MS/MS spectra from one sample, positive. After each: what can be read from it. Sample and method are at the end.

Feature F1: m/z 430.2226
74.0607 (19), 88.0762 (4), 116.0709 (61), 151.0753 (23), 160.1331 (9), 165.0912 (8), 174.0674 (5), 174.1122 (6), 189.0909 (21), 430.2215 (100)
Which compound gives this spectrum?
Fragments with one fitting formula: 116.0709 C5H10NO2+, 88.0762 C4H10NO+, 74.0607 C3H8NO+. Retention time: 314 s.

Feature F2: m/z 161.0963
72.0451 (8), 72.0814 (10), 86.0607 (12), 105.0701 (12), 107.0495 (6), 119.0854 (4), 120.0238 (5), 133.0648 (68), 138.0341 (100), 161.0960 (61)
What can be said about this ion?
Ion formula C11H13O+; adduct and structure open. Retention time: 322 s.

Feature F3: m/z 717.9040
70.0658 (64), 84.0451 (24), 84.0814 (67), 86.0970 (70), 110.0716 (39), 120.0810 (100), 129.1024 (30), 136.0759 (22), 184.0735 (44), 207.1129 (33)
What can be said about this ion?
Fragments with one fitting formula: 136.0759 C8H10NO+, 129.1024 C6H13N2O+, 120.0810 C8H10N+, 110.0716 C5H8N3+, 86.0970 C5H12N+, 84.0814 C5H10N+, 84.0451 C4H6NO+, 70.0658 C4H8N+. Retention time: 337 s.

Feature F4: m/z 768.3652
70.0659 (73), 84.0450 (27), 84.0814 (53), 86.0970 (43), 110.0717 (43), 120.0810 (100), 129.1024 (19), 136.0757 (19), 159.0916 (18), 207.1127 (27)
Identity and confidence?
Fragments with one fitting formula: 129.1024 C6H13N2O+, 120.0810 C8H10N+, 110.0717 C5H8N3+, 86.0970 C5H12N+, 84.0814 C5H10N+, 84.0450 C4H6NO+, 70.0659 C4H8N+. Retention time: 335 s.

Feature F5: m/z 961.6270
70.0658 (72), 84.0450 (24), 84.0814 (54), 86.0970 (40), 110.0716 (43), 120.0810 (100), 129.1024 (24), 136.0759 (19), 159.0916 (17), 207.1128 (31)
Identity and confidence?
Fragments with one fitting formula: 136.0759 C8H10NO+, 129.1024 C6H13N2O+, 120.0810 C8H10N+, 110.0716 C5H8N3+, 86.0970 C5H12N+, 84.0814 C5H10N+, 84.0450 C4H6NO+, 70.0658 C4H8N+. Retention time: 340 s.

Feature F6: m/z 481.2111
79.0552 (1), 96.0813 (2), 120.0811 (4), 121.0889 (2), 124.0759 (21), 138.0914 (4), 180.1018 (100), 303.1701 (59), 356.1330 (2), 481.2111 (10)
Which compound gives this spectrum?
Fragments with one fitting formula: 124.0759 C7H10NO+. Retention time: 316 s.

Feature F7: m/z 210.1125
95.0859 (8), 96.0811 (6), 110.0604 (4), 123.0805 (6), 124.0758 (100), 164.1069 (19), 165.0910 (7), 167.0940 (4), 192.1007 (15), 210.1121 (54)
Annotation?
C11H16NO3+; most likely C11H15NO3 as [M+H]+. No structure assigned. Retention time: 345 s.
Assigned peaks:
95.0859 C7H11+
96.0811 C6H10N+
110.0604 C6H8NO+
123.0805 C8H11O+
124.0758 C7H10NO+
164.1069 C10H14NO+
165.0910 C10H13O2+
210.1121 C11H16NO3+ precursor

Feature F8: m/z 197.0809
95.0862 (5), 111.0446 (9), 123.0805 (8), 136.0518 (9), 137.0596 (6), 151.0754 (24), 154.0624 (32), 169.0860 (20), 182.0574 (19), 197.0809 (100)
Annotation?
Precursor loses CO to 169.0860, CH2O2 to 151.0754, C2H4O2 to 137.0596, C2H2O3 to 123.0805. Fragments with one fitting formula: 123.0805 C8H11O+, 111.0446 C6H7O2+, 95.0862 C7H11+. Retention time: 358 s.

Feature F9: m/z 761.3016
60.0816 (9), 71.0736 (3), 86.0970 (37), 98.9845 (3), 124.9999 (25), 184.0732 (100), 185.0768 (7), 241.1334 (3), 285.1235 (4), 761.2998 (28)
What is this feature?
Fragments with one fitting formula: 86.0970 C5H12N+, 60.0816 C3H10N+. Retention time: 345 s.

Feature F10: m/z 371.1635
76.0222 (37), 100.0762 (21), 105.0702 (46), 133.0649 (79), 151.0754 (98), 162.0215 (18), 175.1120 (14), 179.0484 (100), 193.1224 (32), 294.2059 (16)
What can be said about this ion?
Fragments with one fitting formula: 133.0649 C9H9O+, 105.0702 C8H9+, 100.0762 C5H10NO+. Retention time: 323 s.

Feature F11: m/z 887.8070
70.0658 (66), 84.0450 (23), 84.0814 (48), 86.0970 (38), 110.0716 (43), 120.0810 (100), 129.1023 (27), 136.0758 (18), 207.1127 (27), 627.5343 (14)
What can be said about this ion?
Fragments with one fitting formula: 136.0758 C8H10NO+, 129.1023 C6H13N2O+, 120.0810 C8H10N+, 110.0716 C5H8N3+, 86.0970 C5H12N+, 84.0814 C5H10N+, 84.0450 C4H6NO+, 70.0658 C4H8N+. Retention time: 345 s.

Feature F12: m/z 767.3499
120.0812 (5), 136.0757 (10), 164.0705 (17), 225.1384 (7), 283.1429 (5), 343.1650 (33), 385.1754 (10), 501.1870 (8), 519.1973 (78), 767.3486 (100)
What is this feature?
Fragments with one fitting formula: 136.0757 C8H10NO+, 120.0812 C8H10N+. Retention time: 324 s.

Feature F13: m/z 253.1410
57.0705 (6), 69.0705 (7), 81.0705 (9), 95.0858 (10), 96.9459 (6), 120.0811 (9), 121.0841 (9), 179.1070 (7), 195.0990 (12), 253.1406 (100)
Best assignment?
Fragments with one fitting formula: 120.0811 C8H10N+, 95.0858 C7H11+, 81.0705 C6H9+, 69.0705 C5H9+, 57.0705 C4H9+. Retention time: 346 s.

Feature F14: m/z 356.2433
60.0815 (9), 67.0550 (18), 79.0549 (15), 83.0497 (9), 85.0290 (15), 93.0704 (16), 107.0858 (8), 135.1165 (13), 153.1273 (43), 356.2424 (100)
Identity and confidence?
Fragments with one fitting formula: 107.0858 C8H11+, 93.0704 C7H9+, 85.0290 C4H5O2+, 83.0497 C5H7O+, 79.0549 C6H7+, 67.0550 C5H7+, 60.0815 C3H10N+. Retention time: 359 s.

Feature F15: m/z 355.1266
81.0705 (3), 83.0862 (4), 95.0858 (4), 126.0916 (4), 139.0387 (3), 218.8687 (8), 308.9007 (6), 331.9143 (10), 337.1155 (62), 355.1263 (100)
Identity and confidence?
Ion formula C17H20N2NaO5+; adduct and structure open. Another ion of the same compound would help confirm this. Retention time: 352 s.

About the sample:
Species: Homo sapiens
Study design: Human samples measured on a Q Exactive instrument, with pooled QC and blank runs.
Method: Q Exactive
Title: data grenoble-08-06-2020-blabla
MassIVE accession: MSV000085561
